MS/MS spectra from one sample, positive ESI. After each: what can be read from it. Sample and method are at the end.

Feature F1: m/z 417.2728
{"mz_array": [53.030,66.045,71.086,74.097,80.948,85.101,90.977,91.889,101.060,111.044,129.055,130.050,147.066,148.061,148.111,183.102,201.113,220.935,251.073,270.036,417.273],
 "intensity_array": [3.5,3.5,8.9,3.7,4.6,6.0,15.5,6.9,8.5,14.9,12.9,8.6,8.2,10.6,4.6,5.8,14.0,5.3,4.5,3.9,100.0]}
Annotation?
Ion formula C22H38N2NaO4+; adduct and structure open. This ion alone may not settle the call. (p = 0.97). Elutes at 3.8 min.
Peaks: 417.273 precursor; 201.113 C10H17O4+; 183.102 C10H15O3+; 148.111 C8H15NNa+; 148.061 C5H10NO4+; 147.066 C6H11O4+; 130.050 C5H8NO3+; 129.055 C6H9O3+; 111.044 C6H7O2+; 101.060 C5H9O2+; 85.101 C6H13+; 74.097 C4H12N+; 71.086 C5H11+

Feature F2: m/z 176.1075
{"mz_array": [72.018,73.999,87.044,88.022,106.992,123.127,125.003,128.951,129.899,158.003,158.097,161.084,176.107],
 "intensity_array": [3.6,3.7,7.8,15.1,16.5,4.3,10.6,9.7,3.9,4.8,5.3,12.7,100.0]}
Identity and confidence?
Ion formula C11H14NO+; adduct and structure open. A better scan would help confirm this. Elutes at 3.8 min.

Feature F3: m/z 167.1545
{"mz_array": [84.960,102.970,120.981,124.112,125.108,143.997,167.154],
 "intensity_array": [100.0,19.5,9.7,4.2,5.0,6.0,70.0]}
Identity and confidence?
Best ion formula, uncertain: C10H19N2+. This spectrum alone may not be enough to confirm it. Much of the strong signal is not assigned to this ion. Elutes at 3.8 min.

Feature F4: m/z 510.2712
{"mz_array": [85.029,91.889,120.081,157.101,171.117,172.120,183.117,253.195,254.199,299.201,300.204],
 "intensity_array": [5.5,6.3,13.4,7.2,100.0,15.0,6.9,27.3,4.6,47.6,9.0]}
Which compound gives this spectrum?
Best ion formula, uncertain: C26H40NO9+. (p = 0.58). Elutes at 3.9 min.
Peaks: 299.201 C20H27O2+; 253.195 C19H25+; 183.117 C14H15+; 171.117 C13H15+; 157.101 C12H13+; 85.029 C4H5O2+

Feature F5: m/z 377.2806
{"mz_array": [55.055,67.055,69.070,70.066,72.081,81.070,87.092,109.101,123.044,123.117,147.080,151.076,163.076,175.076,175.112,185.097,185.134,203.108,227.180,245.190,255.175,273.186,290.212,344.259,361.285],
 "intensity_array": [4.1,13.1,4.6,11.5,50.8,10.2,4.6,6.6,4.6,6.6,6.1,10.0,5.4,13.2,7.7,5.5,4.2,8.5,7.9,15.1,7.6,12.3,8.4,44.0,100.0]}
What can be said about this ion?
Ion formula C22H37N2O3+; adduct and structure open. Elutes at 3.9 min.

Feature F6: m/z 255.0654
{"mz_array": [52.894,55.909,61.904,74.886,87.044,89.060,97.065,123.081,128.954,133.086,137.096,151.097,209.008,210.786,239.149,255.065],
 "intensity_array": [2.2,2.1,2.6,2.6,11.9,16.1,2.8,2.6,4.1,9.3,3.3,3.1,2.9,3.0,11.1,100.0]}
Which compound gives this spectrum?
Best ion formula, uncertain: C15H11O4+. May be an in-source fragment. Elutes at 3.9 min.

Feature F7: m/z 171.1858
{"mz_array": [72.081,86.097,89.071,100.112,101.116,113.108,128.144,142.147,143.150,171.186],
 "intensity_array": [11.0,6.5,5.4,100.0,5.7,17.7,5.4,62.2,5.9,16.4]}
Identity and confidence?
C10H23N2+; most likely C10H22N2 as [M+H]+. No structure assigned. (p = 0.89). Elutes at 3.9 min.
Chance of each structure for C10H22N2 [M+H]+: N,N,N',N'-tetraethylethene-1,2-diamine, CCN(C=CN(CC)CC)CC 17%; not listed 83%
Peaks: 171.186 precursor; 128.144 C8H18N+; 113.108 C6H13N2+; 100.112 C6H14N+; 86.097 C5H12N+; 72.081 C4H10N+

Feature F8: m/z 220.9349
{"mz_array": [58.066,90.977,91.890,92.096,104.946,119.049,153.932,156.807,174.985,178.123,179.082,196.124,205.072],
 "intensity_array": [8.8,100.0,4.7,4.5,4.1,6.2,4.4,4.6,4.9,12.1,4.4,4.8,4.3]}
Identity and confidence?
Reads as inorganic or metal-containing ion. A better scan would help confirm this. (p = 0.78). Elutes at 3.9 min.

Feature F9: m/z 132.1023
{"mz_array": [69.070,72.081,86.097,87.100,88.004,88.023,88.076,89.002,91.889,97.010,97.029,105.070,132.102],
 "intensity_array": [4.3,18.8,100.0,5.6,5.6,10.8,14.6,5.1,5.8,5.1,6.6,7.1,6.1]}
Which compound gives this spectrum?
Tentatively Leucine, CC(C)CC(N)C(=O)O or a related isomer (C6H13NO2, [M+H]+). Likely class: Carboxylic acids and derivatives. (p = 0.68). Elutes at 3.9 min.
Chance of each structure for C6H13NO2 [M+H]+: Leucine, CC(C)CC(N)C(=O)O 68%; Isoleucine, CCC(C)C(N)C(=O)O 5%; not listed 27%
Peaks: 132.102 precursor; 88.076 C4H10NO+; 86.097 C5H12N+; 72.081 C4H10N+; 69.070 C5H9+

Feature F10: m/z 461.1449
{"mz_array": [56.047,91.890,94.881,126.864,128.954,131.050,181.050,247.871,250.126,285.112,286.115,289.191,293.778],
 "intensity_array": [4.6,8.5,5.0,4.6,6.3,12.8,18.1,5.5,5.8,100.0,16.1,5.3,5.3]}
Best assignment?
C23H25O10+; most likely C23H24O10 as [M+H]+. No structure assigned. A better scan would help confirm this. (p = 0.89). Elutes at 3.9 min.
Peaks: 285.112 C17H17O4+; 181.050 C9H9O4+; 131.050 C9H7O+

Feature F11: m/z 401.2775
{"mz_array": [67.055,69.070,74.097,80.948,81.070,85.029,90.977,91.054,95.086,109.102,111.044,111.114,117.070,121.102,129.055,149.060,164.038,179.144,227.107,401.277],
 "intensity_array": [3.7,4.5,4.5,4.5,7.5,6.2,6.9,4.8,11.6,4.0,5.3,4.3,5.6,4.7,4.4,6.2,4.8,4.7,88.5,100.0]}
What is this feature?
Best ion formula, uncertain: C22H38N2NaO3+. This ion alone may not settle the call. Elutes at 3.9 min.

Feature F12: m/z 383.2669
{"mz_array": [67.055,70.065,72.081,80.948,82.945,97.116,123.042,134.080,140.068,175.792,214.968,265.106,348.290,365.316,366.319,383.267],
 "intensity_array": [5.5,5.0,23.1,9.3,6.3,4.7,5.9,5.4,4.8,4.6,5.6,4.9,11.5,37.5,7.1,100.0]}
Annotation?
Ion formula C22H36N2NaO2+; adduct and structure open. This ion alone may not settle the call. Elutes at 3.9 min.

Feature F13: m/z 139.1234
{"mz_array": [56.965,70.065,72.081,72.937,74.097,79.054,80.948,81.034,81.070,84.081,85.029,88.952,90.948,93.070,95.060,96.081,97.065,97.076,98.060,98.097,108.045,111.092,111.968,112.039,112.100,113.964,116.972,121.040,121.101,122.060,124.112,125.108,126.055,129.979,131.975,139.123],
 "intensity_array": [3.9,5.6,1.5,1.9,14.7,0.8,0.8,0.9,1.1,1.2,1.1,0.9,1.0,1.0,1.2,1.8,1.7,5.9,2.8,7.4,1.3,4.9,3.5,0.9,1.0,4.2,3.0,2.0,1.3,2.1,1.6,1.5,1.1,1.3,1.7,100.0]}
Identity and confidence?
Best ion formula, uncertain: C8H15N2+. This spectrum alone may not be enough to confirm it. (p = 0.73). Elutes at 3.9 min.
Peaks: 139.123 precursor; 125.108 C7H13N2+; 111.092 C6H11N2+; 98.097 C6H12N+; 97.076 C5H9N2+; 96.081 C6H10N+; 95.060 C5H7N2+; 93.070 C7H9+; 84.081 C5H10N+; 81.070 C6H9+; 79.054 C6H7+; 74.097 C4H12N+; 72.081 C4H10N+; 70.065 C4H8N+

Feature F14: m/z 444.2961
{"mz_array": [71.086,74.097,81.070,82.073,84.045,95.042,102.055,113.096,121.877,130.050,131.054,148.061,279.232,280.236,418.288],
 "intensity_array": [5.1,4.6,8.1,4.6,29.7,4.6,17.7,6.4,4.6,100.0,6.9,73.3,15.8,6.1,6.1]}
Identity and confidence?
Tentatively 2-(17-carboxyheptadecanoylamino)pentanedioic acid, O=C(O)CCCCCCCCCCCCCCCCC(=O)NC(CCC(=O)O)C(=O)O or a related isomer (C23H41NO7, [M+H]+). Likely class: Carboxylic acids and derivatives. (p = 0.52). Elutes at 4.0 min.
Chance of each structure for C23H41NO7 [M+H]+: 2-(17-carboxyheptadecanoylamino)pentanedioic acid, O=C(O)CCCCCCCCCCCCCCCCC(=O)NC(CCC(=O)O)C(=O)O 17%; O=C(O)CCC(NC(=O)CCCCCCCC1OC1CCCCCCCCO)C(=O)O (in silico) 5%; CCCCCCC(O)CC1OC1CCCCCCCC(=O)NC(CCC(=O)O)C(=O)O (in silico) 4%; not listed 74%
Peaks: 279.232 C18H31O2+; 148.061 C5H10NO4+; 130.050 C5H8NO3+; 113.096 C7H13O+; 102.055 C4H8NO2+; 84.045 C4H6NO+; 81.070 C6H9+; 74.097 C4H12N+; 71.086 C5H11+

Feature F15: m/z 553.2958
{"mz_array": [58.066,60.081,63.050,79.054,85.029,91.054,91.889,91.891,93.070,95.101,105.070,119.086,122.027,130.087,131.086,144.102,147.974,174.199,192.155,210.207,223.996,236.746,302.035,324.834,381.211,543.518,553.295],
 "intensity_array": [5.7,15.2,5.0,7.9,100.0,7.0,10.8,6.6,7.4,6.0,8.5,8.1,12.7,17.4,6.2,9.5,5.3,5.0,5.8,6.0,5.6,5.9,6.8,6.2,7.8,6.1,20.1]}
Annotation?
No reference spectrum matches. Formula: undetermined. By mass alone: 131.086 C10H11+, 130.087 C6H12NO2+, 119.086 C9H11+, 105.070 C8H9+, 93.070 C7H9+, 91.054 C7H7+, 85.029 C4H5O2+, 79.054 C6H7+, 60.081 C3H10N+, 58.066 C3H8N+. Elutes at 4.0 min.

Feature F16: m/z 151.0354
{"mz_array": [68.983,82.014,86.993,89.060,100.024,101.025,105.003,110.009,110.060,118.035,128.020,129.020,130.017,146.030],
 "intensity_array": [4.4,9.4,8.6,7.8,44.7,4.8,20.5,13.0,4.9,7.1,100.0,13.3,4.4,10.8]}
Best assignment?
Reads as magnesium adduct ion (MgC5H7N2O2+). (p = 0.79). Elutes at 4.0 min.

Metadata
Organism or sample type: Mus musculus
Acquired on: Q Exactive
Material: feces
Treatment: mono-colonized with Prevotella disiens
Dataset: Mono-Colonized GF Reporter Mice
